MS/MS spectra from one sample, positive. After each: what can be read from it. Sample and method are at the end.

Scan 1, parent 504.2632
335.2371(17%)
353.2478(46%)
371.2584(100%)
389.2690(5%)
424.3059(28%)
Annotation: Tentative composition C24H42NO8S+. Retention 3.5 min.

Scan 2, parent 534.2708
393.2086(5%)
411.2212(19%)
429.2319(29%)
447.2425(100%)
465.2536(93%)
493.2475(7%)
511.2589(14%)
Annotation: Formula candidates: C23H45NNaO9S+ 0.13. Retention 3.8 min.

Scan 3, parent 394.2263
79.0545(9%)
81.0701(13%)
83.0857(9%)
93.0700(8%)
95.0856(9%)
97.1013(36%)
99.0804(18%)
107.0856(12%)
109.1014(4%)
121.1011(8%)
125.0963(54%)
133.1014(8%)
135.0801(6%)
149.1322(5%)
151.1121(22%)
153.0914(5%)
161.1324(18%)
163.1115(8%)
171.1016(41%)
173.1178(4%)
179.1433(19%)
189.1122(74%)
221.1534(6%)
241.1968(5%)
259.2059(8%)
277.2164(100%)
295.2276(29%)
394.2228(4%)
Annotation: Formula candidates: C18H36NO6S+ 0.23. By mass alone: 171.1016 C9H15O3+, 161.1324 C12H17+, 153.0914 C9H13O2+, 151.1121 C10H15O+, 133.1014 C10H13+, 125.0963 C8H13O+, 121.1011 C9H13+, 107.0856 C8H11+, 99.0804 C6H11O+, 97.1013 C7H13+, 95.0856 C7H11+, 93.0700 C7H9+, 83.0857 C6H11+, 81.0701 C6H9+, 79.0545 C6H7+. Retention 3.7 min.

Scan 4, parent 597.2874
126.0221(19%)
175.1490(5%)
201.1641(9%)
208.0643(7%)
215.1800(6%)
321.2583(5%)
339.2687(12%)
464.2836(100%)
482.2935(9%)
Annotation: Composition C26H49N2O9S2+; not identified further. Retention 3.2 min.

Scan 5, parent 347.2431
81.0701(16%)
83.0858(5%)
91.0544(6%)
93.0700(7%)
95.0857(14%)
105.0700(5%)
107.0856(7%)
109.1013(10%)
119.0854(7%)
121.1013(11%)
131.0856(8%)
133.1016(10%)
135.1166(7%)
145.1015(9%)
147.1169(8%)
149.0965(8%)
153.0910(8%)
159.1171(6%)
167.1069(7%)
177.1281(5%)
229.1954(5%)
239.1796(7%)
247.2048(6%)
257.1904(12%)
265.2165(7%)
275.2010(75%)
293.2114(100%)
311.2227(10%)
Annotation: Likely formula C18H34O6 ([M+H]+, ion C18H35O6+). Retention 3.5 min.
Chance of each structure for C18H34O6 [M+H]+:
  Phloionic acid, O=C(O)CCCCCCCC(O)C(O)CCCCCCCC(=O)O, p=0.30
  other, p=0.70
Annotated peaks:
  311.2227 = C18H31O4+ (loss of 2 H2O)
  293.2114 = C18H29O3+ (loss of 3 H2O)
  275.2010 = C18H27O2+ (loss of H8O4)
  265.2165 = C17H29O2+ (loss of CH6O4)
  257.1904 = C18H25O+ (loss of H10O5)
  229.1954 = C17H25+ (loss of CH10O6)
  177.1281 = C12H17O+ (loss of C6H18O5)
  167.1069 = C10H15O2+ (loss of C8H20O4)
  159.1171 = C12H15+ (loss of C6H20O6)
  153.0910 = C9H13O2+ (loss of C9H22O4)
  149.0965 = C10H13O+ (loss of C8H22O5)
  147.1169 = C11H15+
  145.1015 = C11H13+
  135.1166 = C10H15+
  133.1016 = C10H13+
  131.0856 = C10H11+
  121.1013 = C9H13+
  119.0854 = C9H11+
  109.1013 = C8H13+
  107.0856 = C8H11+
  105.0700 = C8H9+
  95.0857 = C7H11+
  93.0700 = C7H9+
  91.0544 = C7H7+
  83.0858 = C6H11+
  81.0701 = C6H9+

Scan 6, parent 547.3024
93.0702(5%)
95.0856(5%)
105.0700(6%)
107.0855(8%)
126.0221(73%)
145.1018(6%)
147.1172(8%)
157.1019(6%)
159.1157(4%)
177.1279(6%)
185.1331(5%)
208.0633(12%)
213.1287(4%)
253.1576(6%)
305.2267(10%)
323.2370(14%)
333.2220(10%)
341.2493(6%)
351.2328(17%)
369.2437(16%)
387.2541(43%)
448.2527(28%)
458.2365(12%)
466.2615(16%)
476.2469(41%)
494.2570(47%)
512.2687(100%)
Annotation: Tentative composition C26H47N2O8S+. Retention 3.1 min.
Annotated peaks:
  512.2687 = C26H42NO7S+ (loss of H2O + NH3)
  494.2570 = C26H40NO6S+ (loss of 2 H2O + NH3)
  476.2469 = C26H38NO5S+ (loss of H9NO3)
  466.2615 = C25H40NO5S+ (loss of CH7NO3)
  458.2365 = C26H36NO4S+ (loss of H11NO4)
  448.2527 = C25H38NO4S+ (loss of CH9NO4)
  387.2541 = C24H35O4+ (loss of C2H12N2O4S)
  341.2493 = C23H33O2+
  253.1576 = C10H25N2O3S+
  185.1331 = C14H17+
  177.1279 = C12H17O+
  157.1019 = C12H13+
  147.1172 = C11H15+
  145.1018 = C11H13+
  126.0221 = C2H8NO3S+
  107.0855 = C8H11+
  105.0700 = C8H9+
  95.0856 = C7H11+
  93.0702 = C7H9+

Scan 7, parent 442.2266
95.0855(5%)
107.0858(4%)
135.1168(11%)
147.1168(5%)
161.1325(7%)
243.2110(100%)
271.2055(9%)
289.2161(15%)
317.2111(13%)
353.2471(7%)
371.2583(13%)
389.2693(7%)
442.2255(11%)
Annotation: Tentative composition C22H36NO6S+. Retention 3.5 min.
Annotated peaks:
  442.2255 = C22H36NO6S+ (precursor)
  317.2111 = C20H29O3+ (loss of C2H7NO3S)
  289.2161 = C19H29O2+ (loss of C3H7NO4S)
  271.2055 = C19H27O+ (loss of C3H9NO5S)
  243.2110 = C18H27+ (loss of C4H9NO6S)
  161.1325 = C12H17+
  147.1168 = C11H15+
  135.1168 = C10H15+
  107.0858 = C8H11+
  95.0855 = C7H11+

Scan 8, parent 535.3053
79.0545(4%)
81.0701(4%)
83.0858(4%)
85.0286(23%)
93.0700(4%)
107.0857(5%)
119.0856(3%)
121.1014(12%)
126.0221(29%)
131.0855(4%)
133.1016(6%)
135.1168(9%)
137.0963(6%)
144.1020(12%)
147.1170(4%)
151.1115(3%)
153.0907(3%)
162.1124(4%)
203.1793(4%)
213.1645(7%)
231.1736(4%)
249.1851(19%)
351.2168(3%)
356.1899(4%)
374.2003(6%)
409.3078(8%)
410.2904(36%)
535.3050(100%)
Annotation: Likely formula C25H46N2O8S ([M+H]+, ion C25H47N2O8S+). Retention 3.3 min.
Chance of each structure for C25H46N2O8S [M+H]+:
  C[N+](C)(C)CC(CC(=O)[O-])OC(=O)CCCCCCCC=CCCCCCC(=O)NCCS(=O)(=O)O (in silico), p=0.18
  other, p=0.82
Annotated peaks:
  535.3050 = C25H47N2O8S+ (precursor)
  410.2904 = C23H40NO5+ (loss of C2H7NO3S)
  409.3078 = C23H41N2O4+ (loss of C2H6O4S)
  374.2003 = C18H32NO5S+ (loss of C7H15NO3)
  356.1899 = C18H30NO4S+ (loss of C7H17NO4)
  351.2168 = C20H31O5+ (loss of C5H16N2O3S)
  249.1851 = C16H25O2+
  213.1645 = C16H21+
  203.1793 = C15H23+
  162.1124 = C7H16NO3+
  153.0907 = C9H13O2+
  151.1115 = C10H15O+
  147.1170 = C11H15+
  144.1020 = C7H14NO2+
  137.0963 = C9H13O+
  135.1168 = C10H15+
  133.1016 = C10H13+
  131.0855 = C10H11+
  126.0221 = C2H8NO3S+
  121.1014 = C9H13+
  119.0856 = C9H11+
  107.0857 = C8H11+
  93.0700 = C7H9+
  85.0286 = C4H5O2+
  83.0858 = C6H11+
  81.0701 = C6H9+
  79.0545 = C6H7+

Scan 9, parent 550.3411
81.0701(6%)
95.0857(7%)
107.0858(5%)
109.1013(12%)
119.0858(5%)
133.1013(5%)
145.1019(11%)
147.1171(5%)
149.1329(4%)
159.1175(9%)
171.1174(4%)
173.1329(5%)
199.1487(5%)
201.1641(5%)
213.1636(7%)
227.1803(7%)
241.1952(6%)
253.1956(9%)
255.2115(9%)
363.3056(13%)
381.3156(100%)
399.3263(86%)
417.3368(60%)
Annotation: Likely formula C27H48O8S ([M+NH4]+, ion C27H52NO8S+). Retention 3.8 min.

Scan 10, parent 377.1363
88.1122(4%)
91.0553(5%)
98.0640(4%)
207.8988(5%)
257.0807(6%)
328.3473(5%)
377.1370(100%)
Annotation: Likely formula C21H22O5 ([M+Na]+, ion C21H22NaO5+). Retention 4.1 min.

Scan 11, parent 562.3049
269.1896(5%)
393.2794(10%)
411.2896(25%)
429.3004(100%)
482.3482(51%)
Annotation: Tentative composition C27H48NO9S+. Retention 3.7 min.

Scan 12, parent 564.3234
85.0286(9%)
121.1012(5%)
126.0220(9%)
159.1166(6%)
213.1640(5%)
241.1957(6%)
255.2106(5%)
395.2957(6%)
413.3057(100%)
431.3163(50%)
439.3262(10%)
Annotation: Likely formula C27H46O9S ([M+NH4]+, ion C27H50NO9S+). Retention 3.8 min.

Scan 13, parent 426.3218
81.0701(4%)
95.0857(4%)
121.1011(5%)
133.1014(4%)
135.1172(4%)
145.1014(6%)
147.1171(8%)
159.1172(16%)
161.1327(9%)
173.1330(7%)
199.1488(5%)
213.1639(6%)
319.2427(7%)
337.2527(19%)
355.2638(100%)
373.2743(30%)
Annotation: [M+NH4]+ of C24H40O5, probably Muricholic acid, CC(CCC(=O)O)C1CCC2C3C(O)C(O)C4CC(O)CCC4(C)C3CCC12C. Retention 3.8 min.
Chance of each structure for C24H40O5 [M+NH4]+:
  Muricholic acid, CC(CCC(=O)O)C1CCC2C3C(O)C(O)C4CC(O)CCC4(C)C3CCC12C, p=0.73
  CC(CCC(=O)O)C1CCC2C3C(O)CC4CC(O)CCC4(C)C3C(O)CC12C, p=0.05
  other, p=0.22
Annotated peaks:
  373.2743 = C24H37O3+ (loss of 2 H2O + NH3)
  355.2638 = C24H35O2+ (loss of H9NO3)
  337.2527 = C24H33O+ (loss of H11NO4)
  213.1639 = C16H21+
  199.1488 = C15H19+
  173.1330 = C13H17+
  161.1327 = C12H17+
  159.1172 = C12H15+
  147.1171 = C11H15+
  145.1014 = C11H13+
  135.1172 = C10H15+
  133.1014 = C10H13+
  121.1011 = C9H13+
  95.0857 = C7H11+
  81.0701 = C6H9+

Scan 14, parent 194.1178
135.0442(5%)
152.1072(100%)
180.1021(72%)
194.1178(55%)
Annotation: Tentatively fusaric acid methyl ester, CCCCc1ccc(C(=O)OC)nc1 (C11H15NO2, [M+H]+). Retention 4.0 min.
Chance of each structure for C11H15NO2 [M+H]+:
  fusaric acid methyl ester, CCCCc1ccc(C(=O)OC)nc1, p=0.55
  other, p=0.45
Annotated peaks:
  194.1178 = C11H16NO2+ (precursor)
  180.1021 = C10H14NO2+ (loss of CH2)
  152.1072 = C9H14NO+ (loss of C2H2O)
  135.0442 = C8H7O2+ (loss of C3H9N)

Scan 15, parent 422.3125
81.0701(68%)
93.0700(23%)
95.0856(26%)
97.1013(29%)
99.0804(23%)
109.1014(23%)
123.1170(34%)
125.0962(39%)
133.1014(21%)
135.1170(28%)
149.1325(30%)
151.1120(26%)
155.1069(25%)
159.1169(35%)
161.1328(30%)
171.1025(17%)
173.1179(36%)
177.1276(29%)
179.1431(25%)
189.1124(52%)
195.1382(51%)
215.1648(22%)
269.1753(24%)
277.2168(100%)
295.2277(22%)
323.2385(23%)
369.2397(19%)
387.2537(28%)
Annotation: Likely the lipid MG 18:1;O3 (C21H40O7, [M+NH4]+). Retention 3.5 min.
Annotated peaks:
  295.2277 = C18H31O3+ (loss of C3H13NO4)
  277.2168 = C18H29O2+ (loss of C3H15NO5)
  215.1648 = C12H23O3+
  195.1382 = C12H19O2+
  189.1124 = C9H17O4+
  179.1431 = C12H19O+
  177.1276 = C12H17O+
  173.1179 = C9H17O3+
  171.1025 = C9H15O3+
  161.1328 = C12H17+
  159.1169 = C12H15+
  155.1069 = C9H15O2+
  151.1120 = C10H15O+
  149.1325 = C11H17+
  135.1170 = C10H15+
  133.1014 = C10H13+
  125.0962 = C8H13O+
  123.1170 = C9H15+
  109.1014 = C8H13+
  99.0804 = C6H11O+
  97.1013 = C7H13+
  95.0856 = C7H11+
  93.0700 = C7H9+
  81.0701 = C6H9+

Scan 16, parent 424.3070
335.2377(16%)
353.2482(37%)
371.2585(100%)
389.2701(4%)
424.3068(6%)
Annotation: Tentatively 3-Dehydrocholic acid, CC(CCC(=O)O)C1CCC2C3C(O)CC4CC(=O)CCC4(C)C3CC(O)C12C (C24H38O5, [M+NH4]+). Class: Steroids and steroid derivatives. Retention 3.5 min.
Chance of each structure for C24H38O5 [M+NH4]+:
  3-Dehydrocholic acid, CC(CCC(=O)O)C1CCC2C3C(O)CC4CC(=O)CCC4(C)C3CC(O)C12C, p=0.55
  other, p=0.45
Annotated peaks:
  424.3068 = C24H42NO5+ (precursor)
  389.2701 = C24H37O4+ (loss of H2O + NH3)
  371.2585 = C24H35O3+ (loss of 2 H2O + NH3)
  353.2482 = C24H33O2+ (loss of H9NO3)
  335.2377 = C24H31O+ (loss of H11NO4)

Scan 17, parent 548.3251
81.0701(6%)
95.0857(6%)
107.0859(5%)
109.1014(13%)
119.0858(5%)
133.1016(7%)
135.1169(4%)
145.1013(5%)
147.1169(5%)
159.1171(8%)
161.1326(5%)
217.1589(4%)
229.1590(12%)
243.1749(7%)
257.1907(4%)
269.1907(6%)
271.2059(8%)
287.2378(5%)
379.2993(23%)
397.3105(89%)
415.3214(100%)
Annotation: Likely formula C27H46O8S ([M+NH4]+, ion C27H50NO8S+). Retention 3.6 min.

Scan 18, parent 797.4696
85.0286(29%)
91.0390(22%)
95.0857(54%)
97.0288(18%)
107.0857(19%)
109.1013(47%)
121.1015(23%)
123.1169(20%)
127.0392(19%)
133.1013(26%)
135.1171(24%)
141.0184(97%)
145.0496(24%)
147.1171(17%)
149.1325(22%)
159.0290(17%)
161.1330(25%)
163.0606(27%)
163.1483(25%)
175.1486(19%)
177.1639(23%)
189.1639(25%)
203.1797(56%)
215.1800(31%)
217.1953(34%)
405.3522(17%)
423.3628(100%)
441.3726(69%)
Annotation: Tentatively Soyasaponin III, CC1(C)CC(O)C2(C)CCC3(C)C(=CCC4C5(C)CCC(OC6OC(C(=O)O)C(O)C(O)C6OC6OC(CO)C(O)C(O)C6O)C(C)(CO)C5CCC43C)C2C1 or a related isomer (C42H68O14, [M+H]+). Retention 4.4 min.
Chance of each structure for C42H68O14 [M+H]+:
  Soyasaponin III, CC1(C)CC(O)C2(C)CCC3(C)C(=CCC4C5(C)CCC(OC6OC(C(=O)O)C(O)C(O)C6OC6OC(CO)C(O)C(O)C6O)C(C)(CO)C5CCC43C)C2C1, p=0.29
  other, p=0.71
Annotated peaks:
  441.3726 = C30H49O2+
  423.3628 = C30H47O+
  405.3522 = C30H45+
  217.1953 = C16H25+
  215.1800 = C16H23+
  203.1797 = C15H23+
  189.1639 = C14H21+
  177.1639 = C13H21+
  175.1486 = C13H19+
  163.1483 = C12H19+
  163.0606 = C6H11O5+
  161.1330 = C12H17+
  159.0290 = C6H7O5+
  149.1325 = C11H17+
  147.1171 = C11H15+
  145.0496 = C6H9O4+
  141.0184 = C6H5O4+
  135.1171 = C10H15+
  133.1013 = C10H13+
  127.0392 = C6H7O3+
  123.1169 = C9H15+
  121.1015 = C9H13+
  109.1013 = C8H13+
  107.0857 = C8H11+
  97.0288 = C5H5O2+
  95.0857 = C7H11+
  91.0390 = C3H7O3+
  85.0286 = C4H5O2+

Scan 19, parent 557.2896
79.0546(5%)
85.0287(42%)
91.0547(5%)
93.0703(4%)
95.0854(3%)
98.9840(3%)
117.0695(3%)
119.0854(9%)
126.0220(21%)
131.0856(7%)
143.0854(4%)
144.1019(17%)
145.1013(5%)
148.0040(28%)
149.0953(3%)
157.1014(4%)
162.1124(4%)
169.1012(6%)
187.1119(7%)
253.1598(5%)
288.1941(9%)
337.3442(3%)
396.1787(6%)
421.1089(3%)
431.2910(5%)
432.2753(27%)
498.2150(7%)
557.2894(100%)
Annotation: Likely formula C25H46N2O8S ([M+Na]+, ion C25H46N2NaO8S+). Another ion of the same compound would help confirm this. Retention 3.3 min.
Annotated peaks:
  557.2894 = C25H46N2NaO8S+ (precursor)
  498.2150 = C22H37NNaO8S+ (loss of C3H9N)
  432.2753 = C20H43NNaO5S+ (loss of C5H3NO3)
  288.1941 = C16H27NNaO2+
  187.1119 = C13H15O+
  169.1012 = C13H13+
  162.1124 = C7H16NO3+
  157.1014 = C12H13+
  149.0953 = C10H13O+
  145.1013 = C11H13+
  144.1019 = C7H14NO2+
  143.0854 = C11H11+
  131.0856 = C10H11+
  126.0220 = C2H8NO3S+
  119.0854 = C9H11+
  117.0695 = C9H9+
  95.0854 = C7H11+
  93.0703 = C7H9+
  91.0547 = C7H7+
  85.0287 = C4H5O2+
  79.0546 = C6H7+

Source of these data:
Organism: Mus musculus
MS platform: Q Exactive
Preparation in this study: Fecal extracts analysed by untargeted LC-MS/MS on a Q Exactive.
Study design: Fecal metabolomics of mice on normal chow or high-fat diet, given a bile salt hydrolase (BSH) treatment, an inactive BSH control, or a vehicle. The design tests how BSH activity and diet change the fecal metabolome.
This injection: medium: normal chow diet; treatment: BSH active (BSH+); material: feces
Data set: BSH diet mouse fecal QE
MassIVE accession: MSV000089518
